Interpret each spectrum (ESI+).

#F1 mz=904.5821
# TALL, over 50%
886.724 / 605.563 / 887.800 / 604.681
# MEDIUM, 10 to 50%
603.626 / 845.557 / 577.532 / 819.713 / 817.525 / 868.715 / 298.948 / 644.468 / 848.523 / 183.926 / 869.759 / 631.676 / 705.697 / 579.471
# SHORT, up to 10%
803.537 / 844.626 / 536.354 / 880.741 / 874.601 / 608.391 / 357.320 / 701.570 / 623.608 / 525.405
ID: Ion formula probably C47H87NO13P+. This scan alone may not settle the call. Observed at 2066 s.

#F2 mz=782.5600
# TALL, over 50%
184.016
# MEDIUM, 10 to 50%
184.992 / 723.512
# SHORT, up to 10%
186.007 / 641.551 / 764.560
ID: Ion formula probably C42H82NNaO8P+. This ion alone may not settle the call. Observed at 2089 s.

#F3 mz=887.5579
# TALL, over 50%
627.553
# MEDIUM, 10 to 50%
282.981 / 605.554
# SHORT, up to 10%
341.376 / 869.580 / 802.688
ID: C45H85NaO13P+; most likely C45H85O13P as [M+Na]+. No structure assigned. Likely class: Glycerophospholipids. This scan alone may not settle the call. (p = 0.89). Observed at 2093 s.
Fragment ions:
- 341.376 C23H49O+
- 282.981 C5H9NaO10P+

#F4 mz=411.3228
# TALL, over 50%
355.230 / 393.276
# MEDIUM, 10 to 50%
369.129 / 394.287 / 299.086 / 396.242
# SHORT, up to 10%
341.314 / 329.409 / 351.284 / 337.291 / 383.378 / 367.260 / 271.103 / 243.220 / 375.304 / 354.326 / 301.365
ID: Ion formula probably C28H43O2+. This scan alone may not settle the call. Observed at 2127 s.

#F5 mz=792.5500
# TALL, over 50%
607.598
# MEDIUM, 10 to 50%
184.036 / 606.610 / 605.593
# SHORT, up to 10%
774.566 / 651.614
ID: Ion formula probably C45H79NO8P+. This scan alone may not settle the call. Observed at 2072 s.

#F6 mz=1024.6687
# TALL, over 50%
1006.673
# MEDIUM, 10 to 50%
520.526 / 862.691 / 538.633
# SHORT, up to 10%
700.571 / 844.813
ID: Ion formula probably C52H98NO18+. Observed at 2106 s.

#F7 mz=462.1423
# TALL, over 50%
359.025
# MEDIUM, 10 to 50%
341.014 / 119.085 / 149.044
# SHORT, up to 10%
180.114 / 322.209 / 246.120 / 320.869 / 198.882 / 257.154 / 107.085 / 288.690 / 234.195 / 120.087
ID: Low-mass fragments fit 119.085 C9H11+, 107.085 C8H11+. No confident formula. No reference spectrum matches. Observed at 2101 s.

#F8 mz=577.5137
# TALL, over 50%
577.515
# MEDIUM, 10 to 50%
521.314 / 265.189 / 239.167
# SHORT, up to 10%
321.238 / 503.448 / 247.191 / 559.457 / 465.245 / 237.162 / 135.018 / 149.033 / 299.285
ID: Composition C37H69O4+; not identified further. This scan alone may not settle the call. Observed at 2065 s.

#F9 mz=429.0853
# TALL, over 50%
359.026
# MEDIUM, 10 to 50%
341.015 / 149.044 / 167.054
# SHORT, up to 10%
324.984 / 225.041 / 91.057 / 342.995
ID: Reads as siloxane background ion. (p = 0.95). Observed at 2104 s.

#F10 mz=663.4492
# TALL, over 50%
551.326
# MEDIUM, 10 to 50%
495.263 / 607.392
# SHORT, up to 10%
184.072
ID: [M+H]+ of C42H63O4P; probably Tris(2,4-di-tert-butylphenyl)phosphate, CC(C)(C)c1ccc(OP(=O)(Oc2ccc(C(C)(C)C)cc2C(C)(C)C)Oc2ccc(C(C)(C)C)cc2C(C)(C)C)c(C(C)(C)C)c1 or a near isomer. Likely class: Organic phosphoric acids and derivatives. (p = 0.73). Observed at 2057 s.
Structure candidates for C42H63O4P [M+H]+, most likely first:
- Tris(2,4-di-tert-butylphenyl)phosphate, CC(C)(C)c1ccc(OP(=O)(Oc2ccc(C(C)(C)C)cc2C(C)(C)C)Oc2ccc(C(C)(C)C)cc2C(C)(C)C)c(C(C)(C)C)c1: 0.39
- tris(3,5-ditert-butylphenyl) phosphate, CC(C)(C)c1cc(OP(=O)(Oc2cc(C(C)(C)C)cc(C(C)(C)C)c2)Oc2cc(C(C)(C)C)cc(C(C)(C)C)c2)cc(C(C)(C)C)c1: 0.04
- something else: 0.57
Fragment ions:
- 551.326 C34H48O4P+
- 495.263 C30H40O4P+

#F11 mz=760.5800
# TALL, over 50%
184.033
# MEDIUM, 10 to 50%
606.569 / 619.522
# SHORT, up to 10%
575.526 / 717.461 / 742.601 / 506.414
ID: Composition C42H83NO8P+; not identified further. This scan alone may not settle the call. Observed at 2088 s.

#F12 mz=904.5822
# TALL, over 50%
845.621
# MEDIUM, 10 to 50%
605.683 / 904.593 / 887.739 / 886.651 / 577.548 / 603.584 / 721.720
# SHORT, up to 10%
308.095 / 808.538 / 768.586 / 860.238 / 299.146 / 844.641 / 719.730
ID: Ion formula probably C47H87NO13P+. Observed at 2135 s.

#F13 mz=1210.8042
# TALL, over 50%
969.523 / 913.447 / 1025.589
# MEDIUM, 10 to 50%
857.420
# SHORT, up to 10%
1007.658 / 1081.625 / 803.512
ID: Ion formula probably C61H109N11NaO12+. This scan alone may not settle the call. Observed at 2071 s.

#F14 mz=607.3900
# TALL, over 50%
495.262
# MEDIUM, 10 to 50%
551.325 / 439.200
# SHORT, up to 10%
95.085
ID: C38H56O4P+; most likely C38H55O4P as [M+H]+. No structure assigned. (p = 0.86). Observed at 2107 s.
Structure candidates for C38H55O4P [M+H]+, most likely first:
- CC(C)(C)c1ccc(OP(=O)(Oc2ccc(C(C)(C)C)cc2C(C)(C)C)Oc2ccc(C(C)(C)C)cc2C(C)(C)C)cc1 (in silico): 0.16
- (2-tert-butylphenyl) bis(2,4-ditert-butylphenyl) phosphate, CC(C)(C)c1ccc(OP(=O)(Oc2ccccc2C(C)(C)C)Oc2ccc(C(C)(C)C)cc2C(C)(C)C)c(C(C)(C)C)c1: 0.04
- something else: 0.80
Fragment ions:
- 551.325 C34H48O4P+ (C4H8 lost)
- 495.262 C30H40O4P+
- 439.200 C26H32O4P+
- 95.085 C7H11+

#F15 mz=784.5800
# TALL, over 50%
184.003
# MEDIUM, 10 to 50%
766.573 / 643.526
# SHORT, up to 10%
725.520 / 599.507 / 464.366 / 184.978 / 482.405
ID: Ion formula probably C44H83NO8P+. This scan alone may not settle the call. Observed at 2109 s.

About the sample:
Source: Homo sapiens
Acquired on: LTQ Orbitrap Velos
Preparation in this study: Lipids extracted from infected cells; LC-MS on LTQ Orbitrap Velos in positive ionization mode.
Material: cells
Time: 0 h post-infection
Treatment: mock infection
Method: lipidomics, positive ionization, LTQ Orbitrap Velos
Dose: MOI 5
Strain: 2B4
Project: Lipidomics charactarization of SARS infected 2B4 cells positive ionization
Tags: proteomics
